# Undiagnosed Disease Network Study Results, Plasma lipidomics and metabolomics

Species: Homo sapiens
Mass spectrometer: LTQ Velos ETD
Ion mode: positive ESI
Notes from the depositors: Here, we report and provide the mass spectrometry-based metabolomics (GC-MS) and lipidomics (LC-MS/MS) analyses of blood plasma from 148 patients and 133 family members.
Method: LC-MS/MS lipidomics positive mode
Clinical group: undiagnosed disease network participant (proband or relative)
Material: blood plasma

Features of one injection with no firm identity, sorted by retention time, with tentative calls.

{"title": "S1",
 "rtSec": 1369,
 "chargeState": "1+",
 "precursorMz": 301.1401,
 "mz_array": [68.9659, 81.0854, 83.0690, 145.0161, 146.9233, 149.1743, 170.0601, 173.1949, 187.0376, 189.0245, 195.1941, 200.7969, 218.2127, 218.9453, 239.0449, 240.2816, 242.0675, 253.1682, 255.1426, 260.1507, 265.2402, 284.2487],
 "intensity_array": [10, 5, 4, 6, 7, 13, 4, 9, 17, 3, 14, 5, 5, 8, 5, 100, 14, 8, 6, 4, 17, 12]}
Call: Best ion formula, uncertain: C16H22NaO4+. This scan alone may not settle the call.

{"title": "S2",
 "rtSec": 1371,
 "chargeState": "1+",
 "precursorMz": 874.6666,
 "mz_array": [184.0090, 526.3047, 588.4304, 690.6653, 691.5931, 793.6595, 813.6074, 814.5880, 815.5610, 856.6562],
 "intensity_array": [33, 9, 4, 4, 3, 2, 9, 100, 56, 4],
 "ion": ["", "", "", "", "", "", "", "C49H83O7P+•", "", "C52H91NO6P+ loss of H2O"]}
Call: Best ion formula, uncertain: C52H93NO7P+. This scan alone may not settle the call.

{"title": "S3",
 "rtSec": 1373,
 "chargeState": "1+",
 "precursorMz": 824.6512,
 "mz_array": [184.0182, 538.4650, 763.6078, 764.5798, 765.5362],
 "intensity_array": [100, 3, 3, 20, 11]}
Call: Best ion formula, uncertain: C48H91NO7P+. Some main peaks are unassigned, so the spectrum may be mixed.

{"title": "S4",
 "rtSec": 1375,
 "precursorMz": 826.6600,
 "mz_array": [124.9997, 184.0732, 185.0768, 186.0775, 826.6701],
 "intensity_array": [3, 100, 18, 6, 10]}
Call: Probably PC O-40:4, C48H90NO7P, as [M+H]+. What was isolated is the M+2 isotope of that ion.

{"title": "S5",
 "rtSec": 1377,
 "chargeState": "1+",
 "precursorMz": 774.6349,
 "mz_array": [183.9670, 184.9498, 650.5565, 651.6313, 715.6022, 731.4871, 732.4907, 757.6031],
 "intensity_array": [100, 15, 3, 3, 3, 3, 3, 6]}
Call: Best ion formula, uncertain: C44H89NO7P+. This scan alone may not settle the call. Some main peaks are unassigned, so the spectrum may be mixed.

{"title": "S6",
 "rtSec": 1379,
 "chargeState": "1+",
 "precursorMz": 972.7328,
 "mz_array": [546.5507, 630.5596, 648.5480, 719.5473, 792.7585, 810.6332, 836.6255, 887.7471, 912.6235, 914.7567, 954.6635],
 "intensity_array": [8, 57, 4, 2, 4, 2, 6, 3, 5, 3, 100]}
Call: Best ion formula, uncertain: C54H102NO13+. This scan alone may not settle the call. Some main peaks are unassigned, so the spectrum may be mixed.

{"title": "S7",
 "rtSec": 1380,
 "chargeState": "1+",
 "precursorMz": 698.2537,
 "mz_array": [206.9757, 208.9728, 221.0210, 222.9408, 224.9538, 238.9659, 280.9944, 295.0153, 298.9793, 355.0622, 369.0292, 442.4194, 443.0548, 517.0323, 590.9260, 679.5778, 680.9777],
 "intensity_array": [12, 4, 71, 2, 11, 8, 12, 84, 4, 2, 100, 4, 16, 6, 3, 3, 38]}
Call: Likely siloxane background ion. This scan alone may not settle the call.

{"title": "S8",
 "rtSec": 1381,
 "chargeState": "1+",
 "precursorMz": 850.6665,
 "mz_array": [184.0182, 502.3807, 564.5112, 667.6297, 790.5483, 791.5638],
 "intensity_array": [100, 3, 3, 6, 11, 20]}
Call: Best ion formula, uncertain: C50H93NO7P+. This scan alone may not settle the call. Some main peaks are unassigned, so the spectrum may be mixed.

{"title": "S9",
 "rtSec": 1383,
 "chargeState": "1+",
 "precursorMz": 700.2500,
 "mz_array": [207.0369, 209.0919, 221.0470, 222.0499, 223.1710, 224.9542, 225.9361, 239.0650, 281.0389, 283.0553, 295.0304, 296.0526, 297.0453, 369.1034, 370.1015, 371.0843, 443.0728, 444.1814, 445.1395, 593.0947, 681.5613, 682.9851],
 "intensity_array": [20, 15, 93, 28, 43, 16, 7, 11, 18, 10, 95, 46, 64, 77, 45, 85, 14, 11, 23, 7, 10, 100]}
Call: Likely siloxane background ion. This scan alone may not settle the call.

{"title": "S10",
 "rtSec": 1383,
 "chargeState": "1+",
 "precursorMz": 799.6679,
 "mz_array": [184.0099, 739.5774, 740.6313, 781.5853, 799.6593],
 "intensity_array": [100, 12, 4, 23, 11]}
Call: Best ion formula, uncertain: C46H92N2O6P+. This scan alone may not settle the call.

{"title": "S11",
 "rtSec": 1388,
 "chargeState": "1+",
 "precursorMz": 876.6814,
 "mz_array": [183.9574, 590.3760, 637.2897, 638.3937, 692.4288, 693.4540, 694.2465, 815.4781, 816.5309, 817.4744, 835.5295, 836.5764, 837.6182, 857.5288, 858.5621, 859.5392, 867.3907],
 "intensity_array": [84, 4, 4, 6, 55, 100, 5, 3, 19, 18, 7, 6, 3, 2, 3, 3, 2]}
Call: Best ion formula, uncertain: C52H95NO7P+. This scan alone may not settle the call. Some main peaks are unassigned, so the spectrum may be mixed.

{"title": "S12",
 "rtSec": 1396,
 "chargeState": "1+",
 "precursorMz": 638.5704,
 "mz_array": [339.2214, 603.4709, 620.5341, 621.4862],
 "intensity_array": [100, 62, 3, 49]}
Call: Composition C39H76NO5+; not identified further. This scan alone may not settle the call. Some main peaks are unassigned, so the spectrum may be mixed.

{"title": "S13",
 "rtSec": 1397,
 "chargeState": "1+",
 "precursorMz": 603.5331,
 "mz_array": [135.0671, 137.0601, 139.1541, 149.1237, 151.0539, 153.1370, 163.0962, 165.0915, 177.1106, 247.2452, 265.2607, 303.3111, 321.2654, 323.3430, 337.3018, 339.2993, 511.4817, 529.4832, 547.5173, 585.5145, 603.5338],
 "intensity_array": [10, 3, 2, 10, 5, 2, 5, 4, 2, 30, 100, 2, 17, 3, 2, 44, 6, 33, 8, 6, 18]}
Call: Best ion formula, uncertain: C39H71O4+. This scan alone may not settle the call. Some main peaks are unassigned, so the spectrum may be mixed.

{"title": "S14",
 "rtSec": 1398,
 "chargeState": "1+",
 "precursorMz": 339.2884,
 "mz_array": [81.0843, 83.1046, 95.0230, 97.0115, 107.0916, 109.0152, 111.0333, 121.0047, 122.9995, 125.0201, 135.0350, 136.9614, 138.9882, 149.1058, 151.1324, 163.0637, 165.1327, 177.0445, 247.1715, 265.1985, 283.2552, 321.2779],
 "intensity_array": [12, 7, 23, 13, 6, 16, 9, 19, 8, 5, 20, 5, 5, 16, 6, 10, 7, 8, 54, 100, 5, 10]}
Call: Best ion formula, uncertain: C21H39O3+. This scan alone may not settle the call. Some main peaks are unassigned, so the spectrum may be mixed.

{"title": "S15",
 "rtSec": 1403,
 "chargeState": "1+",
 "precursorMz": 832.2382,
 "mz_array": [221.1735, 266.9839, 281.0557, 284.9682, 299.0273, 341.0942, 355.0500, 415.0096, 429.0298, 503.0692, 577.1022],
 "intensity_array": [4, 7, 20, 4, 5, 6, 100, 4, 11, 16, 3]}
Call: Likely siloxane background ion. This scan alone may not settle the call.
